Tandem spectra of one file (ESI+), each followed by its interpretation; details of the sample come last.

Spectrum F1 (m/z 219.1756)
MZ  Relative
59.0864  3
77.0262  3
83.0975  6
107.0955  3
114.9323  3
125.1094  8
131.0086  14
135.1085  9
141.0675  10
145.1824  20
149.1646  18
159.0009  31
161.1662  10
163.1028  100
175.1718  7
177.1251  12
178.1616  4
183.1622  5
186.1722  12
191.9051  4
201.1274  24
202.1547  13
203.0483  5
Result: Tentative composition C15H23O+. A better scan would help confirm this. Some main peaks are unassigned, so the spectrum may be mixed. Observed at 31.3 min.

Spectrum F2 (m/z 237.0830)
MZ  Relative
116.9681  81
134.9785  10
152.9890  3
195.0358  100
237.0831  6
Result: Reads as calcium adduct ion (CaC8H21O3S+). Estimated probability 0.93. Observed at 30.5 min.

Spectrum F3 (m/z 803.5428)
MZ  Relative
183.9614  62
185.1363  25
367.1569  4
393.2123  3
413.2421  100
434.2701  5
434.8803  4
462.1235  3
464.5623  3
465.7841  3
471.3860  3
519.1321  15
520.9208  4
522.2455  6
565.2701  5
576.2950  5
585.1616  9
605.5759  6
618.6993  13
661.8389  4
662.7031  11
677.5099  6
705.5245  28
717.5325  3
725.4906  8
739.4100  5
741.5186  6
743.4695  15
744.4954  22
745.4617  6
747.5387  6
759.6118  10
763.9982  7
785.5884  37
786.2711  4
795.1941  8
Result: Tentative composition C48H76NaO8+. A better scan would help confirm this. Observed at 29.8 min.

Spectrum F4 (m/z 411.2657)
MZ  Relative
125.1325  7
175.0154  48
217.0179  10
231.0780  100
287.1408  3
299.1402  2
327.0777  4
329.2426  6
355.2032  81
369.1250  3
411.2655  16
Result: Tentative composition C23H40O4P+. Estimated probability 0.66. Observed at 30.1 min.
Possible structures for C23H39O4P [M+H]+ (probability): 0.16 CCCCOP(=O)(OCCCC)Oc1ccc(C2CCC(CCC)CC2)cc1 (in silico); 0.84 not listed
Peak formulas, by exact mass: 411.2655 C23H40O4P+ precursor; 355.2032 C19H32O4P+ (loss of C4H8); 231.0780 C10H16O4P+ (loss of C13H24); 175.0154 C6H8O4P+; 125.1325 C9H17+

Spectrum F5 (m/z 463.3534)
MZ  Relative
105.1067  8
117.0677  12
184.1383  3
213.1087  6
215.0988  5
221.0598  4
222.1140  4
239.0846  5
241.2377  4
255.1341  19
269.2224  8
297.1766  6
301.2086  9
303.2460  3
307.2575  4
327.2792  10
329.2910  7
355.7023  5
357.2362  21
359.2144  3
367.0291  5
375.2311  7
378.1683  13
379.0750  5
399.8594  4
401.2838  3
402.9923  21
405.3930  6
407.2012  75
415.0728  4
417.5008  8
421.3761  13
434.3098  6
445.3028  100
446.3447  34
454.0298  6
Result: Tentative composition C27H47N2O4+. A better scan would help confirm this. Some main peaks are unassigned, so the spectrum may be mixed. Observed at 31.7 min.

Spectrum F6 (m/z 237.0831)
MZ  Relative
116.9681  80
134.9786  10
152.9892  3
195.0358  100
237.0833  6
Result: Reads as calcium adduct ion (CaC8H21O3S+). Estimated probability 0.93. Observed at 32.6 min.

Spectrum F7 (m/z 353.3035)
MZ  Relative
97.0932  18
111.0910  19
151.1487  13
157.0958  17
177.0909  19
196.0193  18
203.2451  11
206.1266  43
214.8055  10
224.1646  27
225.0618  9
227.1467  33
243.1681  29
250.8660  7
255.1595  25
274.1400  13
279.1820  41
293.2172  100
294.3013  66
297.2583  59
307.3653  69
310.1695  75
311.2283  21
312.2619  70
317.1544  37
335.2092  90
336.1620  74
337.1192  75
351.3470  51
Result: By mass alone: 151.1487 C11H19+, 111.0910 C6H11N2+. Formula: undetermined. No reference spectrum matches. Observed at 29.8 min.

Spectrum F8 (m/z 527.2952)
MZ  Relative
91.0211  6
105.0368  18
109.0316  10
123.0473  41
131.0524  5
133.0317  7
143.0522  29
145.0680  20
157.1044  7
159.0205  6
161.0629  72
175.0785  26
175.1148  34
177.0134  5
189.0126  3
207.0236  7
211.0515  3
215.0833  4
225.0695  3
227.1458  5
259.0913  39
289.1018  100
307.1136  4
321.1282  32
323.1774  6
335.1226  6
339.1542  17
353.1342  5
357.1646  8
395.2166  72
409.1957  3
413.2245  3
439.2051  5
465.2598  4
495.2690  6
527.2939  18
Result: Tentative formulas, best first: C30H43N2O4S+, score 0.09. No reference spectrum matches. Observed at 32.3 min.

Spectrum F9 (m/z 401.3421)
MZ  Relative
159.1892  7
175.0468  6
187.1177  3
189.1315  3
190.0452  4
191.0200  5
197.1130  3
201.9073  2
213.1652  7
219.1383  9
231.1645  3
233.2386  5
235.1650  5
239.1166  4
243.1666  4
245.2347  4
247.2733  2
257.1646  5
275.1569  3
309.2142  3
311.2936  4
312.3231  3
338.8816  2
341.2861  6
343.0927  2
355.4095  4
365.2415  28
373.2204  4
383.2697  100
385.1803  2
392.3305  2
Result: Tentative composition C27H45O2+. Some main peaks are unassigned, so the spectrum may be mixed. Observed at 29.8 min.

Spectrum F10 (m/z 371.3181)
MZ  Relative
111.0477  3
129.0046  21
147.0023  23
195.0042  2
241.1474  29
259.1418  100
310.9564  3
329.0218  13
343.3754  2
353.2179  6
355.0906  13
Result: The ion is C22H43O4+. A better scan would help confirm this. Some main peaks are unassigned, so the spectrum may be mixed. Observed at 31.3 min.

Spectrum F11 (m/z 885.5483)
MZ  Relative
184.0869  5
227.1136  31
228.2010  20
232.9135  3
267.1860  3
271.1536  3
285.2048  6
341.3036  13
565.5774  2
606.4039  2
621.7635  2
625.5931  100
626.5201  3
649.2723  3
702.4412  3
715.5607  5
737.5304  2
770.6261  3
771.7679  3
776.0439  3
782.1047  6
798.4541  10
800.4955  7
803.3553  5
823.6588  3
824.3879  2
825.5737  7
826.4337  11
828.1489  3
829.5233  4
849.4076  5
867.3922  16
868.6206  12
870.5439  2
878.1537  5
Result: Tentatively the lipid PI 38:5 (C47H81O13P, [M+H]+). A better scan would help confirm this. Estimated probability 0.50. Observed at 31.8 min.
Peak formulas, by exact mass: 829.5233 C44H78O12P+ (loss of C3H4O); 625.5931 C43H77O2+; 341.3036 C21H41O3+; 285.2048 C16H29O4+; 227.1136 C8H19O7+

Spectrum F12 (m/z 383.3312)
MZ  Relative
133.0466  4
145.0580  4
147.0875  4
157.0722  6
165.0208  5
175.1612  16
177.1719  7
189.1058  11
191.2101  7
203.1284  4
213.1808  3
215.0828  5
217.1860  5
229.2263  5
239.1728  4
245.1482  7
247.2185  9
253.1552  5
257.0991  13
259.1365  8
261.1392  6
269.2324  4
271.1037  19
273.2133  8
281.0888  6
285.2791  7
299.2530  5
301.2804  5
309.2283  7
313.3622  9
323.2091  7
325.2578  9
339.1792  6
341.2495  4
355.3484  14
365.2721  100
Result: The ion is C27H43O+. A better scan would help confirm this. Some main peaks are unassigned, so the spectrum may be mixed. Observed at 32.3 min.

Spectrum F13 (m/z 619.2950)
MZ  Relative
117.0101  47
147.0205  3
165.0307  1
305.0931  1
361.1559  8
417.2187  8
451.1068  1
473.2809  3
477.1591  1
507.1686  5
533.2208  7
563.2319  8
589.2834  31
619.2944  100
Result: Mass differences fit CH2O to 589.2834, C4H8 to 563.2319. Tentative formulas, best first: C33H49O7P2+, score 0.18. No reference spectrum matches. Observed at 30.8 min.

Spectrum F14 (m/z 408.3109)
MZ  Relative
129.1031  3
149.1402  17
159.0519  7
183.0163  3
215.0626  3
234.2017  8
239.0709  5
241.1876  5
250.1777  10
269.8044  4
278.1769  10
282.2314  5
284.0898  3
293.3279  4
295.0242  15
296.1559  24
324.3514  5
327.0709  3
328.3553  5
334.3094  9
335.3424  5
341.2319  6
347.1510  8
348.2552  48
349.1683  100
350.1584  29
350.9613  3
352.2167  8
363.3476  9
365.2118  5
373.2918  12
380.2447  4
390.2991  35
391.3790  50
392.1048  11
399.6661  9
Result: Mass differences fit H2O to 390.2991. By mass alone: 149.1402 C5H17N4O+. Formula: undetermined. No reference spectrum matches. Observed at 30.0 min.

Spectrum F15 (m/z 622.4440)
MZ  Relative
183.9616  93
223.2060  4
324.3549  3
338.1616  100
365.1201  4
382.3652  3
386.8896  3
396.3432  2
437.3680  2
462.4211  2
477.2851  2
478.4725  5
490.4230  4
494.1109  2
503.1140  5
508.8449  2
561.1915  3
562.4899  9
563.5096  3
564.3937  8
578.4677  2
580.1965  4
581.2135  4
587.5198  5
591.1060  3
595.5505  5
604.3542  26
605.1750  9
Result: Tentative composition C32H65NO8P+. A better scan would help confirm this. Observed at 29.5 min.

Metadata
Species: Homo sapiens
Mass spectrometer: LTQ Orbitrap Velos
Preparation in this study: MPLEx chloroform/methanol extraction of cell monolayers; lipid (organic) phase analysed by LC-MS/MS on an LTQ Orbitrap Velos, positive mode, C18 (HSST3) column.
Time: 12 h
Material: cultured lung cells, lipid extract
Treatment: pandemic H1N1 influenza virus (Cal04)
Extract: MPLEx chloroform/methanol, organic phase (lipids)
Strain: Calu-3
Method: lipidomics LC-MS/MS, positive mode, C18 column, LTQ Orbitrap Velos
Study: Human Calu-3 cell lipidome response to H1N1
Tags: omics, lipidomics, H7N9
